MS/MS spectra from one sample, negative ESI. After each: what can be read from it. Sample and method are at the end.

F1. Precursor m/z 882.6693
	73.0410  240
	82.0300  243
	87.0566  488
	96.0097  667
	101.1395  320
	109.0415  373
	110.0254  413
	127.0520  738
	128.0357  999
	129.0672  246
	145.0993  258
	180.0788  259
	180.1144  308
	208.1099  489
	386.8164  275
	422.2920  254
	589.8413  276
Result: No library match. No formula scored well. The spectrum may be mixed. Retention 12.3 min. CE 40.

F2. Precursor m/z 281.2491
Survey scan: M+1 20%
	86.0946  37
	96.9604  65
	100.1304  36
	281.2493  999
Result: The ion is C18H33O2-. Retention 12.0 min. CE 40.

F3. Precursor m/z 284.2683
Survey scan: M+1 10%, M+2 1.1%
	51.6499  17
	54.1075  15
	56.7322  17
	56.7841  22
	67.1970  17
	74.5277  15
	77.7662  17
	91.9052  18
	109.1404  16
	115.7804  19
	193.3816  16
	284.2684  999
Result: Ion formula probably C18H35O2-. What was isolated is the M+1 isotope of that ion. Retention 11.8 min. CE 40.

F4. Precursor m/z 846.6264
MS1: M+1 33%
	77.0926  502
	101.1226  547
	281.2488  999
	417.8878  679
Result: Ion formula probably C46H89NO10P-. This scan alone may not settle the call. Some main peaks are unassigned, so the spectrum may be mixed. Retention 13.8 min. CE 40.

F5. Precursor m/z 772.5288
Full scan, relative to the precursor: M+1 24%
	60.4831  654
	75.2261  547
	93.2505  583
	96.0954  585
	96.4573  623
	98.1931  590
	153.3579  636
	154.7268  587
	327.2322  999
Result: Ion formula probably C45H75NO7P-. This scan alone may not settle the call. Some main peaks are unassigned, so the spectrum may be mixed. Retention 13.9 min. CE 40.

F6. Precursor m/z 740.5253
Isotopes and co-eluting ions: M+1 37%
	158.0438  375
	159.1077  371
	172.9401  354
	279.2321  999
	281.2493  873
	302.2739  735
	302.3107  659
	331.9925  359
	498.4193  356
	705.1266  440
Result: The ion is C41H75NO8P-. Retention 14.2 min. CE 40.

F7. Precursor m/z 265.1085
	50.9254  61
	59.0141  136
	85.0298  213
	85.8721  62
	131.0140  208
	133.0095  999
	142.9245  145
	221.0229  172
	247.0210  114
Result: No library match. No formula scored well. The spectrum may be mixed. Retention 12.1 min. CE 40.

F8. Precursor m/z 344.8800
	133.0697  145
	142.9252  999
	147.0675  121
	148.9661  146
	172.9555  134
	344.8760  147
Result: Likely inorganic or metal-containing ion. Retention 11.1 min. CE 40.

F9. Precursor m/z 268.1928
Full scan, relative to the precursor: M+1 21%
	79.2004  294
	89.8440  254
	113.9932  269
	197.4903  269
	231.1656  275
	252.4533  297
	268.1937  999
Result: Ion formula probably C15H26NO3-. This scan alone may not settle the call. Some main peaks are unassigned, so the spectrum may be mixed. Retention 12.8 min. CE 40.

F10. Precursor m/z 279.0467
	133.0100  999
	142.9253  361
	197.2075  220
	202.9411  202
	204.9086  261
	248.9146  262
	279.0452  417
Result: Likely inorganic or metal-containing ion. The spectrum may be mixed. Retention 13.0 min. CE 40.

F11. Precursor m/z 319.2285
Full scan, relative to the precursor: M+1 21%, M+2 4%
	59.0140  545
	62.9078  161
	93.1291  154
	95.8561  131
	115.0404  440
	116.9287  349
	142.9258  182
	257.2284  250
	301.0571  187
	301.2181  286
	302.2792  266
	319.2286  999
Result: Likely the lipid FA 20:4;O (C20H32O3, [M-H]-). Retention 13.9 min. CE 40.
Peaks: 319.2286: C20H31O3- precursor; 301.2181: C20H29O2-; 257.2284: C19H29-; 115.0404: C5H7O3-; 59.0140: C2H3O2-

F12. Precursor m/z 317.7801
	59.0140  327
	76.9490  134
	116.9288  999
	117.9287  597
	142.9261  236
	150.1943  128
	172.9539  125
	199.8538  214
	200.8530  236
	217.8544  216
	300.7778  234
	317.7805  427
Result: Likely inorganic or metal-containing ion. Retention 11.2 min. CE 40.

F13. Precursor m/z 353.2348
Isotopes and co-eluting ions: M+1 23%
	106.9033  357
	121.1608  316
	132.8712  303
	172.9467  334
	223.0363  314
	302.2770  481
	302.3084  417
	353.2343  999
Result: Ion formula probably C20H33O5-. This scan alone may not settle the call. Some main peaks are unassigned, so the spectrum may be mixed. Retention 12.0 min. CE 40.

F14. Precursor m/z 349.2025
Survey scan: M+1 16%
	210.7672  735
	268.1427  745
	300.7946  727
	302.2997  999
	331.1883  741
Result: Likely formula C20H30O5 ([M-H]-, ion C20H29O5-). Some main peaks are unassigned, so the spectrum may be mixed. Retention 11.0 min. CE 40.

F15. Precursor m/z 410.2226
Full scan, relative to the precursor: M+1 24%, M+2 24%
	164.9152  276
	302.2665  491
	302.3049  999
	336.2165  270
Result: Ion formula probably C21H33ClN3O3-. This ion alone may not settle the call. Some main peaks are unassigned, so the spectrum may be mixed. Retention 12.0 min. CE 40.

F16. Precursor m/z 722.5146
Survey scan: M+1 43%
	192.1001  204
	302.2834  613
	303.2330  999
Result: Likely formula C41H74NO7P ([M-H]-, ion C41H73NO7P-). Likely class: Glycerophospholipids. Retention 14.1 min. CE 40.
Peaks: 303.2330: C20H31O2-

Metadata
Sample origin: Mus musculus
Mass spectrometer: Thermo Q Exactive HF hybrid Orbitrap
Preparation in this study: Cortex ground in liquid nitrogen, extracted with 80% methanol, diluted to 53% methanol, centrifuged. Reversed-phase UHPLC (Hypersil GOLD aQ) on Q Exactive HF, positive and negative modes; Compound Discoverer 3.1.
Run details: material: anterior cingulate cortex; strain: FVB129 (wild-type control for FMR1); genotype: wild type; treatment: WT; sample source: Anterior Cingulate Cortex
Study: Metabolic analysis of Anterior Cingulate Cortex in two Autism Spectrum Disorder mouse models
